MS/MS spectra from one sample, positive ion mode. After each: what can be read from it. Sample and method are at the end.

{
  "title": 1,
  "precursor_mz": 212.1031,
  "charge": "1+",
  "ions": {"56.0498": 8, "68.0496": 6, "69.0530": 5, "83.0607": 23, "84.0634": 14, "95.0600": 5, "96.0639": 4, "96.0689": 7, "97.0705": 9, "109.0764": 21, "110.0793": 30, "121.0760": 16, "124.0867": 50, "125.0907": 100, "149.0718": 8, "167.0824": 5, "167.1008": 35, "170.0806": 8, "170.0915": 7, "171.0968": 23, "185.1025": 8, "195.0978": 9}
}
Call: Small ions: 124.0867 C6H10N3+, 121.0760 C7H9N2+, 109.0764 C6H9N2+, 83.0607 C4H7N2+, 56.0498 C3H6N+. Elutes at 7.4 min.

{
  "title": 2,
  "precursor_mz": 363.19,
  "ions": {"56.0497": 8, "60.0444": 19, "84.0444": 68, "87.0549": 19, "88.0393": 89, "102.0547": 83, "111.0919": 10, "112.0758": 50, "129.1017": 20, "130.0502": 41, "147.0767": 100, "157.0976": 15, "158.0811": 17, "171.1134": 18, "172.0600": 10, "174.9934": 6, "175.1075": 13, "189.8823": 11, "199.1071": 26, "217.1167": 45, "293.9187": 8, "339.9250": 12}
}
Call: Small ions: 147.0767 C5H11N2O3+, 112.0758 C6H10NO+, 102.0547 C4H8NO2+, 88.0393 C3H6NO2+, 84.0444 C4H6NO+. Often a marker: 84.0444 (glutamate or glutamine fragment); isomers are possible. Elutes at 7.4 min.

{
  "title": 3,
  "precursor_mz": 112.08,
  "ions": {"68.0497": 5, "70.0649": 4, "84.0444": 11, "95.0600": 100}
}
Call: Unassigned. Elutes at 7.4 min.

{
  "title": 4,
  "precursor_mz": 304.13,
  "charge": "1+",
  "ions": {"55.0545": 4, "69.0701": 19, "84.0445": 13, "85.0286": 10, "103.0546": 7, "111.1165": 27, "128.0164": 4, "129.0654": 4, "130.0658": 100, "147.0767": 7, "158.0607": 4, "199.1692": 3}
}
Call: Small ions: 111.1165 C8H15+, 103.0546 C8H7+, 85.0286 C4H5O2+, 84.0445 C4H6NO+, 69.0701 C5H9+. Elutes at 7.4 min.

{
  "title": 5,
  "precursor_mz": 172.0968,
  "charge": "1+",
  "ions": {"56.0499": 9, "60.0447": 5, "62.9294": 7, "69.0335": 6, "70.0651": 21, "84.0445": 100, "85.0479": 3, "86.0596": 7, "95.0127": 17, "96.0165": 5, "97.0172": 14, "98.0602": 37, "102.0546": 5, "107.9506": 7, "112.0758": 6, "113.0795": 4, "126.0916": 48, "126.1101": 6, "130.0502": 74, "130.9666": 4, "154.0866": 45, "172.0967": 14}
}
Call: Small ions: 154.0866 C8H12NO2+, 130.0502 C5H8NO3+, 126.0916 C7H12NO+, 98.0602 C5H8NO+, 84.0445 C4H6NO+. Often a marker: 84.0445 (glutamate or glutamine fragment); isomers are possible. Elutes at 7.4 min.

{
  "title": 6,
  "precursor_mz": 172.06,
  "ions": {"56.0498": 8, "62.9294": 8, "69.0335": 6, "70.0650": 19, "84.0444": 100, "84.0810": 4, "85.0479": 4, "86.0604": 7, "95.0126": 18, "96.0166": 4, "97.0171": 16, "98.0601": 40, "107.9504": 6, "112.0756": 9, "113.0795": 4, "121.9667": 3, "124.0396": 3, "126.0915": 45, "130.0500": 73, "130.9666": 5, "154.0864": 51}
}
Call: Small ions: 130.0500 C5H8NO3+, 98.0601 C5H8NO+, 95.0126 C5H3O2+, 84.0444 C4H6NO+, 70.0650 C4H8N+. Often a marker: 84.0444 (glutamate or glutamine fragment), 70.0650 (proline immonium); isomers are possible. Elutes at 7.4 min.

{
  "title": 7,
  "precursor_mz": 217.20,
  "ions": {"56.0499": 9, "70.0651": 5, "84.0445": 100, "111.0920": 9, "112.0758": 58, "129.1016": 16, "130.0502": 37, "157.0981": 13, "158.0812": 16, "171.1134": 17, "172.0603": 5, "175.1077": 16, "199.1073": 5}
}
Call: Not annotated. Elutes at 7.5 min.

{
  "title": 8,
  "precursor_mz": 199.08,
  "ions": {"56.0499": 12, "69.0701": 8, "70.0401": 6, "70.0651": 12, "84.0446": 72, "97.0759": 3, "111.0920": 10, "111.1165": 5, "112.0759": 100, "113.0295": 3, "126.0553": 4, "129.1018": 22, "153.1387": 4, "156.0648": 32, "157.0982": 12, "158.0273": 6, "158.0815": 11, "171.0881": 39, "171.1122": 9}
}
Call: Small ions: 111.1165 C8H15+, 70.0401 C2H4N3+, 69.0701 C5H9+. Elutes at 7.5 min.

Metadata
Species: Homo sapiens
Mass spectrometer: Q Exactive
Preparation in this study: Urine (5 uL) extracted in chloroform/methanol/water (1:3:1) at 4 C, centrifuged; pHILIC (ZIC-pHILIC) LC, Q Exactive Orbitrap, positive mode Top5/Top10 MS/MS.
Material: urine
Clinical group: resistant hypertension patients
Extract: chloroform/methanol/water (1:3:1)
Method: pHILIC, Q Exactive, positive mode MS/MS
Smoking: Smoker
Dataset: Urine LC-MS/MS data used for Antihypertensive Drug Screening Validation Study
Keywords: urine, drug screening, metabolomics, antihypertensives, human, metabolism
